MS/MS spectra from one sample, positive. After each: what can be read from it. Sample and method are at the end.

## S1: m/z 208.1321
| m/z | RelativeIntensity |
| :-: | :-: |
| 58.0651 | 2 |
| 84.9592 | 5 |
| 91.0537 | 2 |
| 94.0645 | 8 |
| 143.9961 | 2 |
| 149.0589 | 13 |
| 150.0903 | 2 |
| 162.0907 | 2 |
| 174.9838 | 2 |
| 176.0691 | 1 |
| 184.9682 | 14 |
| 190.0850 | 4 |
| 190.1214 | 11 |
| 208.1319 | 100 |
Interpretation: Ion formula probably C12H18NO2+. Eluted at 160 s.
Peak assignments: 208.1319: precursor; 190.1214: C12H16NO+ loss of H2O; 162.0907: C10H12NO+ loss of C2H6O; 150.0903: C9H12NO+ loss of C3H6O; 149.0589: C9H9O2+ loss of C3H9N; 94.0645: C6H8N+; 91.0537: C7H7+; 58.0651: C3H8N+

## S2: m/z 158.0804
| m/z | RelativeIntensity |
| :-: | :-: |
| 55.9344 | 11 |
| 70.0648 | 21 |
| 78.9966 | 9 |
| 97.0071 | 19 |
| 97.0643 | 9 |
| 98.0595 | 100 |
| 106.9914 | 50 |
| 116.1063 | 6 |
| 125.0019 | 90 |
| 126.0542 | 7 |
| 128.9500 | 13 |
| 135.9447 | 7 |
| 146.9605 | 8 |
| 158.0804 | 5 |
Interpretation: Ion C7H12NO3+, likely [M+H]+ of C7H11NO3; structure open. Much of the strong signal is not assigned to this ion. Eluted at 156 s.

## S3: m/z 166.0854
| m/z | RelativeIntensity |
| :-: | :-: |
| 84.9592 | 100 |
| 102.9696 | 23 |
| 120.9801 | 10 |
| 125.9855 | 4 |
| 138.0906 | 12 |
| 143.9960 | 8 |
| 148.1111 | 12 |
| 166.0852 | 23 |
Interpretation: The ion is C9H12NO2+. Much of the strong signal is not assigned to this ion. Eluted at 160 s.

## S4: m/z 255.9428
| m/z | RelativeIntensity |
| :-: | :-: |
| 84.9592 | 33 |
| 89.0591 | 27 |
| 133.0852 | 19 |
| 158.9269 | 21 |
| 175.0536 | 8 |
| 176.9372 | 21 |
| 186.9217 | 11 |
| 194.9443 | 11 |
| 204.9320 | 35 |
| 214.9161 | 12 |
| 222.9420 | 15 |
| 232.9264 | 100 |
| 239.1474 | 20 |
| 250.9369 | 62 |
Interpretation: Reads as inorganic or metal-containing ion. Eluted at 160 s.

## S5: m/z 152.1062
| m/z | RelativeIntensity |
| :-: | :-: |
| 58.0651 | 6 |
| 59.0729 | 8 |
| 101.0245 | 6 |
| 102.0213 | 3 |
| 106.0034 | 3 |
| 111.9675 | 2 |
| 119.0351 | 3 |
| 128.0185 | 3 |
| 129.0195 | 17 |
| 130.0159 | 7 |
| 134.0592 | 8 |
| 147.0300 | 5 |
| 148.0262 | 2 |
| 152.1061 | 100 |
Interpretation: Ion formula probably C9H14NO+. Eluted at 160 s.

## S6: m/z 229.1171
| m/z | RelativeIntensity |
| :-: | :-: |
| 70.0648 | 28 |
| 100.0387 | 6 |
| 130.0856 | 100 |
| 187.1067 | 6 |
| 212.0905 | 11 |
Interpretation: Tentatively methyl 1-(2-acetamidoacetyl)pyrrolidine-2-carboxylate, COC(=O)C1CCCN1C(=O)CNC(C)=O or a related isomer (C10H16N2O4, [M+H]+). Eluted at 151 s.
Possible structures for C10H16N2O4 [M+H]+ (probability): methyl 1-(2-acetamidoacetyl)pyrrolidine-2-carboxylate, COC(=O)C1CCCN1C(=O)CNC(C)=O, p=36%; not listed, p=64%
Peak assignments: 212.0905: C10H14NO4+ loss of NH3; 187.1067: C8H15N2O3+ loss of C2H2O; 130.0856: C6H12NO2+ loss of C4H5NO2; 100.0387: C4H6NO2+; 70.0648: C4H8N+

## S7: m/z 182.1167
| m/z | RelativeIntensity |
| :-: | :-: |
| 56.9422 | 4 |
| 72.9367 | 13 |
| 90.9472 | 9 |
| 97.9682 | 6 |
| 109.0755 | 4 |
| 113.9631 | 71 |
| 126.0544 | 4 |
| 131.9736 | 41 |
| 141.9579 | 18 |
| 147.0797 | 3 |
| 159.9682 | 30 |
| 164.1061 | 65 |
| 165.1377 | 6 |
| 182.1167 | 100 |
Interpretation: Ion formula probably C10H16NO2+. Much of the strong signal is not assigned to this ion. Eluted at 151 s.

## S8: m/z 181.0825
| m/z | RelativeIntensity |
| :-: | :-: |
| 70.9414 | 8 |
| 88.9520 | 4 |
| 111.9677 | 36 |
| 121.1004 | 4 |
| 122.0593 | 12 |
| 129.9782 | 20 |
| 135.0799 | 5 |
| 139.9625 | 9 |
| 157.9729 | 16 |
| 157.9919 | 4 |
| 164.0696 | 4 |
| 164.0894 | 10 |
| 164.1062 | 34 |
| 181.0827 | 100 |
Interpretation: Small ions: 122.0593 C7H8NO+. No confident formula. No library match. Eluted at 157 s.

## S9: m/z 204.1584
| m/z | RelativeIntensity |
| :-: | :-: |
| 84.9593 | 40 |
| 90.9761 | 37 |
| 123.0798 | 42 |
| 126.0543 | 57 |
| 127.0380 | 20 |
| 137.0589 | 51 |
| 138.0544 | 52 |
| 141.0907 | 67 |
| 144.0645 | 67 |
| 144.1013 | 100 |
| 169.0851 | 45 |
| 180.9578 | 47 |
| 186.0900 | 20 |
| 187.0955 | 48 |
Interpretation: Ion formula probably C10H22NO3+. Eluted at 156 s.

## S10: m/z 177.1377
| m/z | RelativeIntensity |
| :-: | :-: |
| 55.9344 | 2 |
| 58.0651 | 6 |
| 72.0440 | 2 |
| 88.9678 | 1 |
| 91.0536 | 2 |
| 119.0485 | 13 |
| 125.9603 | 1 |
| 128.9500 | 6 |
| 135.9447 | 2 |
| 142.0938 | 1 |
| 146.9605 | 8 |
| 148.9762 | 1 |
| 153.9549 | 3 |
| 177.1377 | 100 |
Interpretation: Small ions: 91.0536 C7H7+, 58.0651 C3H8N+. No confident formula. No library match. Eluted at 158 s.

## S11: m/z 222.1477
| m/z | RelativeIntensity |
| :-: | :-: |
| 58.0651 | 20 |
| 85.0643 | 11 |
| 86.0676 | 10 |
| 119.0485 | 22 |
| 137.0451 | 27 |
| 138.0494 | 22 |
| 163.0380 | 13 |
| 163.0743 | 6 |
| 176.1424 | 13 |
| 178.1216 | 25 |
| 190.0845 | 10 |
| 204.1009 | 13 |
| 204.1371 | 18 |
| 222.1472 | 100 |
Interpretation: Ion formula probably C13H20NO2+. Eluted at 158 s.
Peak assignments: 222.1472: precursor; 204.1371: C13H18NO+ loss of H2O; 178.1216: C11H16NO+ loss of C2H4O; 176.1424: C12H18N+ loss of CH2O2; 163.0743: C10H11O2+ loss of C3H9N; 119.0485: C8H7O+; 85.0643: C5H9O+; 58.0651: C3H8N+

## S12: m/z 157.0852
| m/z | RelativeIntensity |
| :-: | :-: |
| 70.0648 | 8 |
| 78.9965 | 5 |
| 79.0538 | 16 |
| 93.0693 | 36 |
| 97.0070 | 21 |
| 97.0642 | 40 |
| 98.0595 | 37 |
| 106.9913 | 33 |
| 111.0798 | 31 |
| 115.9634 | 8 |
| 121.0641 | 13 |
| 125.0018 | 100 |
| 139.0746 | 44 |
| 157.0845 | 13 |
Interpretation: Ion formula probably C8H13O3+. Eluted at 159 s.

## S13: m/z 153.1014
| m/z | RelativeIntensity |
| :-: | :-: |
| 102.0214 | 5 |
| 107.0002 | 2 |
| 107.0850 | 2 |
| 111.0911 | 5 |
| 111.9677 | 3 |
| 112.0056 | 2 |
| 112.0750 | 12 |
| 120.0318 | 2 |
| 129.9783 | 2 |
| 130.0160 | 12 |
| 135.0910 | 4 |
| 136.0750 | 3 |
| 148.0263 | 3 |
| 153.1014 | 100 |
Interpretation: Ion formula probably C8H13N2O+. Eluted at 153 s.

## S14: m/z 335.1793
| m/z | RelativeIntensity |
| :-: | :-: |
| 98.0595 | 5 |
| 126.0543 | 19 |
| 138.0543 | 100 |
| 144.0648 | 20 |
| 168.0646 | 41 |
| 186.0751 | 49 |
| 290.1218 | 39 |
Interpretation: Ion formula probably C14H27N2O7+. Likely class: Organooxygen compounds. Eluted at 154 s.
Peak assignments: 290.1218: C12H20NO7+ loss of C2H7N; 186.0751: C8H12NO4+; 168.0646: C8H10NO3+; 144.0648: C6H10NO3+; 138.0543: C7H8NO2+; 126.0543: C6H8NO2+; 98.0595: C5H8NO+

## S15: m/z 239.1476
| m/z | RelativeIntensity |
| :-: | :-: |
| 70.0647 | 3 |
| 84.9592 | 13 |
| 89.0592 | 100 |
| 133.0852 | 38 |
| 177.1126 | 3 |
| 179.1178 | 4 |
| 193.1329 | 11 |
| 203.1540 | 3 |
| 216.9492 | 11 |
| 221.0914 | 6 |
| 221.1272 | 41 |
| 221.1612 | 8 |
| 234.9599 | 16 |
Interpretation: Small ions: 133.0852 C6H13O3+, 89.0592 C4H9O2+. No confident formula. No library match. Eluted at 159 s.

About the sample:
Listed for the study as a whole: environmental samples, Synechococcus
MS platform: Q Exactive Plus
Preparation in this study: Solid-phase extraction (PPL) of marine DOM; reversed-phase LC-MS/MS, positive mode, Q Exactive Plus.
Study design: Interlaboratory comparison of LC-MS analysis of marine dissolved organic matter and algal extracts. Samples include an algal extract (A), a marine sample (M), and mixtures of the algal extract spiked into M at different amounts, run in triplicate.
Material: algal extract
Method: positive mode MS2, Q Exactive Plus
Project: DOM Inter-Laboratory-LCMS-2021-Lab030
